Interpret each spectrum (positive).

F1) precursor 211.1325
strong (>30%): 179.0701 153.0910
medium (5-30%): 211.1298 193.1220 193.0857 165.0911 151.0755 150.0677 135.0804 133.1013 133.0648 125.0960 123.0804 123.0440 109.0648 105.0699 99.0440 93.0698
Mass differences fit H2O to 193.1220, C2H6O to 165.0911. Main product ions: 153.0910 C9H13O2+, 123.0440 C7H7O2+. Likely formula C12H18O3 ([M+H]+, ion C12H19O3+). Confidence 0.89. tR 2.4 min.

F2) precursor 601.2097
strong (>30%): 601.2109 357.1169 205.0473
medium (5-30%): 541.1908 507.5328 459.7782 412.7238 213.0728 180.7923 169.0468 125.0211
Best ion formula, uncertain: C25H38NaO15+. Confidence 0.66. tR 2.5 min.

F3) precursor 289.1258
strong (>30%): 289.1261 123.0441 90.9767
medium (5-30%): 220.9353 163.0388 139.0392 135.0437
Fragments with one fitting formula: 123.0441 C7H7O2+. tR 1.7 min.

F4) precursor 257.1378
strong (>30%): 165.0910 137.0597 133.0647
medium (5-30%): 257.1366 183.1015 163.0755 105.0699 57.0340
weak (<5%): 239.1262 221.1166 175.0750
[M+H]+ of C13H20O5; best candidate, uncertain: 2-[4-(3-Hydroxypropyl)-2-methoxyphenoxy]-1,3-propanediol, COc1cc(CCCO)ccc1OC(CO)CO. Likely class: Phenol ethers. Confidence 0.65. tR 2.1 min.
Ranked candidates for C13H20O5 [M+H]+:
2-[4-(3-Hydroxypropyl)-2-methoxyphenoxy]-1,3-propanediol, COc1cc(CCCO)ccc1OC(CO)CO, p=65%
none of these, p=35%

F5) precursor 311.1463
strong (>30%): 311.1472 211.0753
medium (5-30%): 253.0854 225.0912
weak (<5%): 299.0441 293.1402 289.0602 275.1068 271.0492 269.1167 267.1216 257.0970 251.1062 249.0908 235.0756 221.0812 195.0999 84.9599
Ion formula C14H24NaO6+; adduct and structure open. A better scan would help confirm this. tR 2.2 min.

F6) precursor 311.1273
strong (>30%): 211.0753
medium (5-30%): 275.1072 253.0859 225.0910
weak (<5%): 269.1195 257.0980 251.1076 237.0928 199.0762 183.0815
Likely formula C19H18O4 ([M+H]+, ion C19H19O4+). Confidence 0.81. tR 2.1 min.
Ranked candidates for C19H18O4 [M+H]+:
O=C1CCc2ccc(O)c(c2)-c2cc(ccc2O)CCC(=O)C1 (in silico), p=11%
O=C1C=CC(O)Cc2ccc(O)c(c2)-c2cc(ccc2O)CC1, p=6%
none of these, p=83%

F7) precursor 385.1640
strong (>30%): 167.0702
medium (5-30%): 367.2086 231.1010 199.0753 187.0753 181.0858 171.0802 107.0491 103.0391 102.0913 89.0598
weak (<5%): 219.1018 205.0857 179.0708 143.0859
Assigned ions: 231.1010 C14H15O3+, 181.0858 C10H13O3+, 167.0702 C9H11O3+, 103.0391 C4H7O3+. Likely formula C22H24O6 ([M+H]+, ion C22H25O6+). Confidence 0.74. tR 2.4 min.

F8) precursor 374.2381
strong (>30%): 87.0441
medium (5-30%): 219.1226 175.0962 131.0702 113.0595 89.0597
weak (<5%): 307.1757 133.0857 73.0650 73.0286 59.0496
Main product ions: 131.0702 C6H11O3+, 89.0597 C4H9O2+, 87.0441 C4H7O2+. Best ion formula, uncertain: C15H36NO9+. Confidence 0.66. tR 2.2 min.
Ranked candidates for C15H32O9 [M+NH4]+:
COC(O)COCCOCCOCCOCCOCCOCCO, p=41%
none of these, p=59%

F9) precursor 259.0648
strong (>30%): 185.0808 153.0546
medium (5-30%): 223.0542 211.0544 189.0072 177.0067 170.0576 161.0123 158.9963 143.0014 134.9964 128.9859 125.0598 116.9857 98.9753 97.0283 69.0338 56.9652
Fragments with one fitting formula: 153.0546 C8H9O3+, 125.0598 C7H9O2+, 97.0283 C5H5O2+, 69.0338 C4H5O+. tR 2.0 min.

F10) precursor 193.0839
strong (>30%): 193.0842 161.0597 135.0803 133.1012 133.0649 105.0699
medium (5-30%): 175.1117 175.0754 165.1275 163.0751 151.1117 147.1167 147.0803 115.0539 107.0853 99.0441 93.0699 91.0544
Best ion formula, uncertain: C9H14NaO3+. A better scan would help confirm this. Confidence 0.51. tR 2.1 min.

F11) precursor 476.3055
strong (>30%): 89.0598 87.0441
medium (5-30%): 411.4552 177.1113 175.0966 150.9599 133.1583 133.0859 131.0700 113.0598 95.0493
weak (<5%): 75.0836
[M+NH4]+ of C20H42O11, probably decaethylene glycol, OCCOCCOCCOCCOCCOCCOCCOCCOCCOCCO. Likely class: Organooxygen compounds. Confidence 0.72. tR 2.4 min.
Ranked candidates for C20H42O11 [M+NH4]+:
decaethylene glycol, OCCOCCOCCOCCOCCOCCOCCOCCOCCOCCO, p=72%
COC(COCCOCCOCCOCCOCCOCCOCCOCCO)OC, p=3%
none of these, p=25%

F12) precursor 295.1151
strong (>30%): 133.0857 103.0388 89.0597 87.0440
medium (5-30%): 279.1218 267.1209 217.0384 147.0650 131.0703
Mass differences fit CO to 267.1209. Fragments with one fitting formula: 133.0857 C6H13O3+, 131.0703 C6H11O3+, 103.0388 C4H7O3+, 89.0597 C4H9O2+, 87.0440 C4H7O2+. Ranked ion formulas (unconfirmed): C13H20NaO6+ (score 0.28, explains 83%). tR 1.5 min.

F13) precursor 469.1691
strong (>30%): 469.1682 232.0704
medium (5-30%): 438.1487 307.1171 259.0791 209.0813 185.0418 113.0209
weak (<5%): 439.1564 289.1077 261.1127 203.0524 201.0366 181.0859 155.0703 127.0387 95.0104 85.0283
Mass differences fit C6H10O5 to 307.1171. [M+Na]+ of C20H30O11; a weak lead is COc1cc(C=CCO)cc(OC)c1OC(CO)COC1OC(CO)C(O)C(O)C1O or something close to it. Confidence 0.60. tR 2.3 min.
Ranked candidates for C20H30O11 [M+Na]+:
COc1cc(C=CCO)cc(OC)c1OC(CO)COC1OC(CO)C(O)C(O)C1O, p=60%
none of these, p=40%

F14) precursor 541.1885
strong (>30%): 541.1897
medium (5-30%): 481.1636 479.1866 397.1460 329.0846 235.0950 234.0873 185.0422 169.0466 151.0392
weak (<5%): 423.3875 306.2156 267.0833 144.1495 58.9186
Fragment formulas: 397.1460 C17H26NaO9+, 329.0846 C12H18NaO9+. Likely formula C23H34O13 ([M+Na]+, ion C23H34NaO13+). Likely class: Saccharolipids. Confidence 0.97. tR 2.5 min.
Ranked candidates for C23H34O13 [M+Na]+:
COc1cc(CCCO)cc(OC)c1OC1OC(COC(=O)CC(C)(O)CC(=O)O)C(O)C(O)C1O (in silico), p=21%
none of these, p=79%

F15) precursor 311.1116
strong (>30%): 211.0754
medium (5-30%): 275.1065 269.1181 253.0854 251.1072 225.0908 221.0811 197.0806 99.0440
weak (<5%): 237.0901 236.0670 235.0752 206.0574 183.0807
Best ion formula, uncertain: C15H19O7+. Confidence 0.78. tR 2.1 min.

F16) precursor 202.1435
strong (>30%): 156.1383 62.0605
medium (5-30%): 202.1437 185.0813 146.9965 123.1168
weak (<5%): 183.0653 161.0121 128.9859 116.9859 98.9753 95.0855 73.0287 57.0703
Mass differences fit CH2O2 to 156.1383. Likely formula C10H19NO3 ([M+H]+, ion C10H20NO3+). Likely class: Carboxylic acids and derivatives. Confidence 0.80. tR 1.6 min.

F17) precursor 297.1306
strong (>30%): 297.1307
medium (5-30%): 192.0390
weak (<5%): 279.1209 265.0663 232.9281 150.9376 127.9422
Mass differences fit H2O to 279.1209. Best ion formula, uncertain: C13H22NaO6+. This ion alone may not settle the call. Confidence 0.56. tR 1.8 min.

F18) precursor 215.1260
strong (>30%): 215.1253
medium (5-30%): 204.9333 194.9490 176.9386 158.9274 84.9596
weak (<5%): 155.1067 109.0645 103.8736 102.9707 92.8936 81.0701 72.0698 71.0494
Reads as inorganic or metal-containing ion. Confidence 0.80. tR 1.9 min.

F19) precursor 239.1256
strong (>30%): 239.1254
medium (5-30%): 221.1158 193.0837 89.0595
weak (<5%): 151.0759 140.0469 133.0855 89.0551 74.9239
Mass differences fit H2O to 221.1158, C2H6O to 193.0837. Fragments: 193.0837 C9H14NaO3+, 89.0595 C4H9O2+. Best ion formula, uncertain: C11H20NaO4+. Confidence 0.84. tR 1.5 min.

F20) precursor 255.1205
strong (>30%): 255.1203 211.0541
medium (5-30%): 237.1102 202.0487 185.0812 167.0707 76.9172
Mass differences fit H2O to 237.1102. Best ion formula, uncertain: C11H20NaO5+. A better scan would help confirm this. tR 1.9 min.

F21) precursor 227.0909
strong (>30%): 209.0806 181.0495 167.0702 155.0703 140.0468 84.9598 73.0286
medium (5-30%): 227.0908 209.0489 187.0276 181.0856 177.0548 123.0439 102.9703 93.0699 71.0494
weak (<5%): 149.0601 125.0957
Mass differences fit H2O to 209.0806, C2H6O to 181.0495, C2H4O2 to 167.0702. Assigned ions: 181.0495 C9H9O4+, 155.0703 C8H11O3+, 73.0286 C3H5O2+. [M+H]+ of C11H14O5; best candidate, uncertain: COc1cc(C(=O)CCO)cc(OC)c1O. Likely class: Organooxygen compounds. Confidence 0.70. tR 2.3 min.
Ranked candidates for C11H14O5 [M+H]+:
COc1cc(C(=O)CCO)cc(OC)c1O, p=70%
none of these, p=30%

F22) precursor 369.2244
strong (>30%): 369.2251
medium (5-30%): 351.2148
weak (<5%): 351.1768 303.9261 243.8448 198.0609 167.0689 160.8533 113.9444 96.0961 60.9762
Mass differences fit H2O to 351.2148. Ion formula C18H34NaO6+; adduct and structure open. A better scan would help confirm this. Confidence 0.94. tR 2.4 min.

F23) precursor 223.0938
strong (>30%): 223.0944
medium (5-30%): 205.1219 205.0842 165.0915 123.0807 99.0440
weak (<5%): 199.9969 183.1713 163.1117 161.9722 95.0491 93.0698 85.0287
Mass differences fit H2O to 205.0842. Best ion formula, uncertain: C10H16NaO4+. Confidence 0.83. tR 1.9 min.

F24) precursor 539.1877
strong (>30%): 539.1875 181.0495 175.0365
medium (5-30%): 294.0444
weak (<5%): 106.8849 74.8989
Best ion formula, uncertain: C27H32NaO10+. A better scan would help confirm this. Confidence 0.74. tR 2.4 min.
Ranked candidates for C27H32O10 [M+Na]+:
COc1cc(C(O)C(CO)Oc2ccc(C(O)C(CO)c3ccc(O)c(OC)c3)cc2OC)ccc1O, p=15%
none of these, p=85%

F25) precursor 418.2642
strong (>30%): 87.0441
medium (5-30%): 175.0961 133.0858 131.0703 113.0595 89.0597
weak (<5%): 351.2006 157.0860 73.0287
[M+NH4]+ of C17H36O10; a weak lead is COC(O)COCCOCCOCCOCCOCCOCCOCCO or something close to it. Confidence 0.51. tR 2.4 min.
Ranked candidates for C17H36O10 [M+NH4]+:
COC(O)COCCOCCOCCOCCOCCOCCOCCO, p=17%
none of these, p=83%

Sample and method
Organism: Homo sapiens
MS platform: Q Exactive
Time: day 7
Extract: ethanol-water (1:1)
Treatment: bacteriophage therapy with antibiotics
Material: nasal cavity swab
Clinical group: Staphylococcus aureus device infection
Method: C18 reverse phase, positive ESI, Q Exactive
Dataset: Bacteriophage
Accession: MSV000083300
